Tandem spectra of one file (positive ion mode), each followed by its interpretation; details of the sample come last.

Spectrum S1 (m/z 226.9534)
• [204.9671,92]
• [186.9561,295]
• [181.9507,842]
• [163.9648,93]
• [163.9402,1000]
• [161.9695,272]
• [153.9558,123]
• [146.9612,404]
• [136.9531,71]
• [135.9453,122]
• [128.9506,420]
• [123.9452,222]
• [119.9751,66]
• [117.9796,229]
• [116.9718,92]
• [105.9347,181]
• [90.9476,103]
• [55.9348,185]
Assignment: Likely inorganic or metal-containing ion. Confidence 0.80. Elutes at 388 s.

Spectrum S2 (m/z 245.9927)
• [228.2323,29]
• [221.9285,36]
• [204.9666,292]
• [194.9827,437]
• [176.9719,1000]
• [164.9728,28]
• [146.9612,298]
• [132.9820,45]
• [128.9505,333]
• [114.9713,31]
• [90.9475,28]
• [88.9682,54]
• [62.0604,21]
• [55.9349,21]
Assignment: Likely inorganic or metal-containing ion. Confidence 0.80. Elutes at 419 s.

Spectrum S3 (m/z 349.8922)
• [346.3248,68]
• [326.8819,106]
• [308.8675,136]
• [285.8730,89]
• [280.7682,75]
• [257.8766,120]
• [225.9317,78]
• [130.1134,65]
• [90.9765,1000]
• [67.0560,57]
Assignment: Likely inorganic or metal-containing ion. Confidence 0.80. Elutes at 443 s.

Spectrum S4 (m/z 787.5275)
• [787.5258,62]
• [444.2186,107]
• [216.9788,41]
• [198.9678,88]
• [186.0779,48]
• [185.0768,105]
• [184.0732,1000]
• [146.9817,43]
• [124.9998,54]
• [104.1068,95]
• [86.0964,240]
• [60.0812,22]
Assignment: Formula: undetermined. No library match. Elutes at 512 s.

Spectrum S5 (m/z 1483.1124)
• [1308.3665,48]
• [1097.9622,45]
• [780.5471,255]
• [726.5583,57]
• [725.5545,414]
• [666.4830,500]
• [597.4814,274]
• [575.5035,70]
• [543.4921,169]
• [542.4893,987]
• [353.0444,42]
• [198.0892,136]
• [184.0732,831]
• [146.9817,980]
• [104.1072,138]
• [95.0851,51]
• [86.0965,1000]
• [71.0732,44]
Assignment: Formula: undetermined. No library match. Elutes at 514 s.

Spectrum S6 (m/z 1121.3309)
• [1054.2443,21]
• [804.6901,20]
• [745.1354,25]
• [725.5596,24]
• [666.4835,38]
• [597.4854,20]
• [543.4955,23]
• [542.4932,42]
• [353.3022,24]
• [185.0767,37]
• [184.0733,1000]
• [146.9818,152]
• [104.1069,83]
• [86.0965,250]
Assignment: Formula: undetermined. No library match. Elutes at 526 s.

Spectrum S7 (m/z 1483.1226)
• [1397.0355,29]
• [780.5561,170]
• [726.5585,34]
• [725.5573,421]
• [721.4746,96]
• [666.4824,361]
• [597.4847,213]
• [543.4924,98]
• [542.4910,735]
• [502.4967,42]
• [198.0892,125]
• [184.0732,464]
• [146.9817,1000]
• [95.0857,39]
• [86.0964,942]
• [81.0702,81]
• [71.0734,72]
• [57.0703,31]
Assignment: Formula: undetermined. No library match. Elutes at 545 s.

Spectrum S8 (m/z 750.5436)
• [416.8282,31]
• [390.2750,61] C20H41NO4P+
• [387.2897,110] C25H39O3+
• [364.2592,39]
• [361.2744,175] C23H37O3+
• [292.2975,31]
• [275.9595,34]
• [184.0733,1000] C5H15NO4P+
• [131.0855,50] C10H11+
• [121.1009,41] C9H13+
• [119.0856,58] C9H11+
• [95.0857,67] C7H11+
• [93.0699,46] C7H9+
• [91.0544,38]
• [86.0966,126] C5H12N+
• [81.0703,57] C6H9+
• [79.0544,50] C6H7+
• [67.0549,31]
Assignment: Tentative composition C43H77NO7P+. Likely class: Glycerophospholipids. Confidence 0.87. Elutes at 590 s.

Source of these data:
Mass spectrometer: Q Exactive
Study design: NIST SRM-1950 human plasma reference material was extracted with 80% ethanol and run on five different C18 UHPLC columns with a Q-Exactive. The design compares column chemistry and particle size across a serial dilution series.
Run type: blank
Method: Luna 1.6 um C18 PS
Study: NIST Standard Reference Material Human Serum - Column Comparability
